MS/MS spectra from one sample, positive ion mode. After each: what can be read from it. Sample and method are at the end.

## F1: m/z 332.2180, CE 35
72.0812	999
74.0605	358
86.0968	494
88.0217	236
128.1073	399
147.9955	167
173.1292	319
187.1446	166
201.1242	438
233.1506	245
Ion C15H30N3O5+, likely [M+H]+ of C15H29N3O5; structure open. It comes off at 2.8 min.
Structure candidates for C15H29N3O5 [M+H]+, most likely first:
  Val-Thr-Leu, CC(C)CC(NC(=O)C(NC(=O)C(N)C(C)C)C(C)O)C(=O)O, p=0.16
  Val-Thr-Ile, CCC(C)C(NC(=O)C(NC(=O)C(N)C(C)C)C(C)O)C(=O)O, p=0.06
  none of these, p=0.78
Fragment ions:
  72.0812 C4H10N+
  74.0605 C3H8NO+
  86.0968 C5H12N+
  128.1073 C7H14NO+
  173.1292 C8H17N2O2+
  187.1446 C9H19N2O2+
  201.1242 C9H17N2O3+
  233.1506 C10H21N2O4+ (C5H9NO lost)

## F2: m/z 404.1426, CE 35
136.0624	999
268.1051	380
Unknown. It comes off at 2.8 min.

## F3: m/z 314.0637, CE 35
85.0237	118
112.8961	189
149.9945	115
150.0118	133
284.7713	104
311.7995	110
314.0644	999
Ion formula C11H17KNO7+; adduct and structure open. Another ion of the same compound would help confirm this. It comes off at 2.8 min.

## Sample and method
Organism: Vibrio cholerae
MS platform: Thermo Fusion Orbitrap
Method: hilic pos
Strain: N16961 background
Material: bacterial cells
Sample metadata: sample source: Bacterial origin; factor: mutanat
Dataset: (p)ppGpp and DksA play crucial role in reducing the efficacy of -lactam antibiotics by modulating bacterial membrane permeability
